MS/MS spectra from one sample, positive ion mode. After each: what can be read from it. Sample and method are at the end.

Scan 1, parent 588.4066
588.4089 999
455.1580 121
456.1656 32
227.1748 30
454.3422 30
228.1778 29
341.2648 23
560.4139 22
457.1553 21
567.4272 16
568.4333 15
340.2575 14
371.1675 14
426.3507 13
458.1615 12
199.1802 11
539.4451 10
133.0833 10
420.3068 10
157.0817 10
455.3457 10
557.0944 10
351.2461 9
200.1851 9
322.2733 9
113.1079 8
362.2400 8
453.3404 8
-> The ion is C30H55N5NaO5+. This ion alone may not settle the call. Observed at 619 s.

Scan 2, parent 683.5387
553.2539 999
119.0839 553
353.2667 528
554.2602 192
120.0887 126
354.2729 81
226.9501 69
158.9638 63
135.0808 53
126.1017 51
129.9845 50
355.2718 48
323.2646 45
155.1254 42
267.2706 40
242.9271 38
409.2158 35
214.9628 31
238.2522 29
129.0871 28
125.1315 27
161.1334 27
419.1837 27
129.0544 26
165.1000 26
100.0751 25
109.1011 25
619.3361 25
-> The ion is C38H76NaO8+. A better scan would help confirm this. Much of the strong signal is not assigned to this ion. Observed at 748 s.

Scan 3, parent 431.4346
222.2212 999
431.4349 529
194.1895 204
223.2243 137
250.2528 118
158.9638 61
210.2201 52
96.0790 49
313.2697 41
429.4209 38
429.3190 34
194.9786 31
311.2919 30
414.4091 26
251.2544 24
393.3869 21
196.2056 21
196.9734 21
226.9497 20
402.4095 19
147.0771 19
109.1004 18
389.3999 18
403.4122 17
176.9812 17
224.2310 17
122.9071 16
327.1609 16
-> Likely formula C29H54N2 ([M+H]+, ion C29H55N2+). Confidence 0.89. Observed at 752 s.
Fragment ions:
  96.0790: C6H10N+
  194.1895: C13H24N+
  210.2201: C14H28N+
  222.2212: C15H28N+
  250.2528: C17H32N+
  431.4349: precursor

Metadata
Sample origin: Xenorhabdus
Instrument: impact
Study design: UPLC-HRMS screen of 30 entomopathogenic bacterial strains of the genera Xenorhabdus and Photorhabdus. Culture extracts of each strain were measured alongside blanks and medium controls to compare their metabolite profiles.
Preparation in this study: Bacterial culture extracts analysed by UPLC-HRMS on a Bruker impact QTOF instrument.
Study: Xenorhabdus Photorhabdus GoetheUni
